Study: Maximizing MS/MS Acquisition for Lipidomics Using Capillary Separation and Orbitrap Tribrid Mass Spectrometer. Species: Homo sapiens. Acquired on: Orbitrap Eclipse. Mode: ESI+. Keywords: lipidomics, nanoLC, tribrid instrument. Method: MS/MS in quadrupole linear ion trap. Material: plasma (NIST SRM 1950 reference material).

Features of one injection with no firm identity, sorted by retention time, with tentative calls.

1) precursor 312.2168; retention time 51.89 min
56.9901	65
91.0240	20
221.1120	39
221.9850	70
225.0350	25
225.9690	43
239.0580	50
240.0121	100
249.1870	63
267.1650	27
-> Ion formula probably C17H30NO4+. Much of the strong signal is not assigned to this ion.

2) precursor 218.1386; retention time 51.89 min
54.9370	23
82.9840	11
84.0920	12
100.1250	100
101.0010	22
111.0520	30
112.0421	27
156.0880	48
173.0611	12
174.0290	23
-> Ion formula probably C10H20NO4+.

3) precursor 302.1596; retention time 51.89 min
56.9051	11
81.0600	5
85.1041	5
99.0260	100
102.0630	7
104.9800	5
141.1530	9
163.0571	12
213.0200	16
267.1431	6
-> Ion formula C14H24NO6+; adduct and structure open. This scan alone may not settle the call. Much of the strong signal is not assigned to this ion.

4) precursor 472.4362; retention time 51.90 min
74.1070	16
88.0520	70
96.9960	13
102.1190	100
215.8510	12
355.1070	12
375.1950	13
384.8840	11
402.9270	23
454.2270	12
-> Ion formula probably C28H58NO4+. Much of the strong signal is not assigned to this ion.

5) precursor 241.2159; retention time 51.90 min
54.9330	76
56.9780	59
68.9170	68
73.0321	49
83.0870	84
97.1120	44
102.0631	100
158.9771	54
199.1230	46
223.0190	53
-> Unknown.

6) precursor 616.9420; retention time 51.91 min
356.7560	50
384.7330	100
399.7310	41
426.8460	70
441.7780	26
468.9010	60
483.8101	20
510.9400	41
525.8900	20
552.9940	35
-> Reads as inorganic or metal-containing ion.

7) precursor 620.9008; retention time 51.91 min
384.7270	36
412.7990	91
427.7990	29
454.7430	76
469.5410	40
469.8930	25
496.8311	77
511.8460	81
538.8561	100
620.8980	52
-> Reads as inorganic or metal-containing ion.

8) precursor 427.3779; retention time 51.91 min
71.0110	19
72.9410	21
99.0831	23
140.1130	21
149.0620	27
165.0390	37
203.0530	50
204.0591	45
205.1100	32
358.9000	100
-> Ion formula C26H51O4+; adduct and structure open. This scan alone may not settle the call. Much of the strong signal is not assigned to this ion.

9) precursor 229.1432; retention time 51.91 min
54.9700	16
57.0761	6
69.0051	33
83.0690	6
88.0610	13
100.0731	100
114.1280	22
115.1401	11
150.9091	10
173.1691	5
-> Ion formula probably C12H21O4+. This ion alone may not settle the call.

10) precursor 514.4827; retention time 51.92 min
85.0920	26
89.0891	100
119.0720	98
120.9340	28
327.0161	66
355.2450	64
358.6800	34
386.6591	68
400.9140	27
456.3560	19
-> Ion formula probably C31H64NO4+. Much of the strong signal is not assigned to this ion.

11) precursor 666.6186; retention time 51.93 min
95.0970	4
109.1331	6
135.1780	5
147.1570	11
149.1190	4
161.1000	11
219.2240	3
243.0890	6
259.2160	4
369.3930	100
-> Ion formula probably C45H80NO2+. This scan alone may not settle the call.

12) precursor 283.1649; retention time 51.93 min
54.8940	17
55.9750	4
88.0400	46 <C3H6NO2+>
89.0450	25
142.0860	100 <C7H12NO2+>
143.1060	97 <C8H15O2+>
212.1400	3
241.7840	6
242.2310	3
256.0230	3
-> Ion formula probably C14H23N2O4+. This scan alone may not settle the call.

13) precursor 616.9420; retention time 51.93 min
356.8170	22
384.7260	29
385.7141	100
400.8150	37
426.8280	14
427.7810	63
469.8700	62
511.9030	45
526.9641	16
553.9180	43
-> Reads as inorganic or metal-containing ion.

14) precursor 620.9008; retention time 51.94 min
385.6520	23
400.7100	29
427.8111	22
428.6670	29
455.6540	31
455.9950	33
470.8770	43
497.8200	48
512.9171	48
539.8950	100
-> Reads as inorganic or metal-containing ion.

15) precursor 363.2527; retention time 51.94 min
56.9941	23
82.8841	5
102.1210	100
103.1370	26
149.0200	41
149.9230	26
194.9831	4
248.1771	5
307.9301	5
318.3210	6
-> Ion formula C22H35O4+; adduct and structure open. This scan alone may not settle the call. Much of the strong signal is not assigned to this ion.

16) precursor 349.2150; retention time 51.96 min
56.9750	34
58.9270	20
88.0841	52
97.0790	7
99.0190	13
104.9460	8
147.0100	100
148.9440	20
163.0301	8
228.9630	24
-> No annotation.

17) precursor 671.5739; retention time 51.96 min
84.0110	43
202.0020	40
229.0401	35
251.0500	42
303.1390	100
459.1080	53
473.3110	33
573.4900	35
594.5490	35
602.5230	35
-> Ion formula probably C45H76NaO2+. This ion alone may not settle the call.

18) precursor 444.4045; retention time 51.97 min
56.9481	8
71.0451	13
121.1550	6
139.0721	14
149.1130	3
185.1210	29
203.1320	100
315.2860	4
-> Ion formula probably C26H54NO4+.

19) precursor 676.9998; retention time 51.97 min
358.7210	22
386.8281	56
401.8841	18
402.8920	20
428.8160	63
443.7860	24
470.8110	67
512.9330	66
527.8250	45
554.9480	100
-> Reads as inorganic or metal-containing ion.

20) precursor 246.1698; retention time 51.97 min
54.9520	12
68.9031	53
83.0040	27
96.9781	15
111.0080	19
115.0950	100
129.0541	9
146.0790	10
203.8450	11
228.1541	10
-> Ion formula probably C12H24NO4+.

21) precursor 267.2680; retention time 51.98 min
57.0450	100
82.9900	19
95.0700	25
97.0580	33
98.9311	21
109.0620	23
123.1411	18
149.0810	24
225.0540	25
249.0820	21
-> Unknown.

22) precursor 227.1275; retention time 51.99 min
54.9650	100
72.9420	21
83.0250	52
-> Ion formula probably C12H19O4+. This scan alone may not settle the call. Much of the strong signal is not assigned to this ion.

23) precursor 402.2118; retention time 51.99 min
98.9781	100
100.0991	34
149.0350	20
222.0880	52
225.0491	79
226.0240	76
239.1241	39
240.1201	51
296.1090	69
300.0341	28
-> Reads as siloxane background ion. This scan alone may not settle the call.

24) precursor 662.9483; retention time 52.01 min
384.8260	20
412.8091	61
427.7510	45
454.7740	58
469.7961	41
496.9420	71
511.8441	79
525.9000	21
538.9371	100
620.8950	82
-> Reads as inorganic or metal-containing ion.

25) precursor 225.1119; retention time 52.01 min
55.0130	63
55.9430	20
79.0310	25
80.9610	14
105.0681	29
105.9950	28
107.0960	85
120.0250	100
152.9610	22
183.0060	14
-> Ion formula probably C12H17O4+. This scan alone may not settle the call. Much of the strong signal is not assigned to this ion.

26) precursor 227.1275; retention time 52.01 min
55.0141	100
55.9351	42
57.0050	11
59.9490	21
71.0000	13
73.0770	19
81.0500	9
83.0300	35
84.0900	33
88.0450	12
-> Ion formula C12H19O4+; adduct and structure open. This scan alone may not settle the call. Much of the strong signal is not assigned to this ion.

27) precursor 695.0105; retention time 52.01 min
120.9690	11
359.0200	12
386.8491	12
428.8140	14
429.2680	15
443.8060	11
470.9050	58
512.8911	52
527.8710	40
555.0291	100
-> Reads as inorganic or metal-containing ion.

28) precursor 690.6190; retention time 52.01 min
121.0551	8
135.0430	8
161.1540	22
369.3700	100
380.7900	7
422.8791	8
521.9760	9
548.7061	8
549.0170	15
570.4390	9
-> Ion formula probably C47H80NO2+.

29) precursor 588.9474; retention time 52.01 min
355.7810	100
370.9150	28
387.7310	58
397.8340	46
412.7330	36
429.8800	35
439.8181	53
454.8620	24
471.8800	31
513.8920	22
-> Reads as inorganic or metal-containing ion.

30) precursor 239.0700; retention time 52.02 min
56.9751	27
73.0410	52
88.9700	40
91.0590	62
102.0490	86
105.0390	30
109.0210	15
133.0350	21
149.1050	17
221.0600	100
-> Ion formula probably C15H11O3+. Much of the strong signal is not assigned to this ion.
